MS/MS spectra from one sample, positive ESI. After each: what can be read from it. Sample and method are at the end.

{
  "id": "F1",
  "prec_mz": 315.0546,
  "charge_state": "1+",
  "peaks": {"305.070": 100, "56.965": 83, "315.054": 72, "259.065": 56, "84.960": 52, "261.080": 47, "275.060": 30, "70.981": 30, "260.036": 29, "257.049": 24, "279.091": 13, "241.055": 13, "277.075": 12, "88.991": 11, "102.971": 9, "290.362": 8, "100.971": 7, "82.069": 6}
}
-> Likely calcium adduct ion: CaC15H15O5+. RT = 3.4 min

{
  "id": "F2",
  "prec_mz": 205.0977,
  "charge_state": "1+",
  "peaks": {"205.098": [100, "C11H13N2O2+ (precursor)"], "175.087": [15, "C10H11N2O+ loss of CH2O"], "130.050": 13, "56.050": [6, "C3H6N+"], "103.056": 4, "133.077": [4, "C8H9N2+ loss of C3H4O2"], "84.960": 3, "83.061": [3, "C4H7N2+"], "98.101": 3, "119.010": 3}
}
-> Ion C11H13N2O2+, likely [M+H]+ of C11H12N2O2; structure open. RT = 1.3 min.
Ranked candidates for C11H12N2O2 [M+H]+: 3-hydroxymethylantipyrine, Cn1c(CO)cc(=O)n1-c1ccccc1, p=11%; 4-hydroxyantipyrine, Cc1c(O)c(=O)n(-c2ccccc2)n1C, p=5%; none of these, p=84%

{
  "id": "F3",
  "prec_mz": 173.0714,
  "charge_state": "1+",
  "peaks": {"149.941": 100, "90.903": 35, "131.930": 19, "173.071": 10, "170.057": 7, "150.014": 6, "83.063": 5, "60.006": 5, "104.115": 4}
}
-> Ion formula probably C10H9N2O+. This ion alone may not settle the call. Some main peaks are unassigned, so the spectrum may be mixed. RT = 1.8 min

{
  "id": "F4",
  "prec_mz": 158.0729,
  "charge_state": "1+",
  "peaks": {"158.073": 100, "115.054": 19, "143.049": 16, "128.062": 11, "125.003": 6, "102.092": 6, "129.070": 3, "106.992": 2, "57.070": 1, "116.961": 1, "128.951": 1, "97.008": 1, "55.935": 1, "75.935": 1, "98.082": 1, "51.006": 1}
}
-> Neutral losses: CH2O to 128.062. Fragments with one fitting formula: 129.070 C10H9+, 115.054 C9H7+, 57.070 C4H9+. RT = 3.4 min

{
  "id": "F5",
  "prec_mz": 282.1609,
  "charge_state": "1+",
  "peaks": {"282.160": [100, "C17H20N3O+ (precursor)"], "251.118": [48, "C16H15N2O+ loss of CH5N"], "189.103": [13, "C11H13N2O+ loss of C6H7N"], "161.108": [12, "C10H13N2+"], "207.114": 9, "227.120": 8, "201.251": 6, "271.192": 6, "208.100": [5, "C14H12N2+•"], "224.053": 5, "112.979": 5, "78.056": 5}
}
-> Ion formula probably C17H20N3O+. RT = 2.9 min

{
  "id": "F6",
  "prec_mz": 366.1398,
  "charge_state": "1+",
  "peaks": {"138.055": [100, "C7H8NO2+"], "168.065": [24, "C8H10NO3+"], "126.055": [11, "C6H8NO2+"], "358.149": 7, "330.272": 7, "163.158": 6, "151.903": 6, "66.990": 6}
}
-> [M+H-H2O]+ of C14H25NO11; a weak lead is Gal.beta.1-4GlcNAc, CC(=O)NC1C(O)OC(CO)C(OC2OC(CO)C(O)C(O)C2O)C1O or something close to it. RT = 3.1 min.
Ranked candidates for C14H25NO11 [M+H-H2O]+: Gal.beta.1-4GlcNAc, CC(=O)NC1C(O)OC(CO)C(OC2OC(CO)C(O)C(O)C2O)C1O, p=63%; Glycan Lacto-N-biose, CC(=O)NC1C(O)OC(CO)C(O)C1OC1OC(CO)C(O)C(O)C1O, p=6%; none of these, p=31%

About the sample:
Species: Homo sapiens
Acquired on: Q Exactive
Study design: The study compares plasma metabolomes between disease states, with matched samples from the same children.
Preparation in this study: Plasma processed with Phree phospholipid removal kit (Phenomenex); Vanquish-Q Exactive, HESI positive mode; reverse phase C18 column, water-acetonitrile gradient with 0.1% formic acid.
Clinical group: other illness (unspecified)
Material: blood plasma
Method: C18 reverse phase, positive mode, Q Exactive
Extract: methanol-water 4:1
Project: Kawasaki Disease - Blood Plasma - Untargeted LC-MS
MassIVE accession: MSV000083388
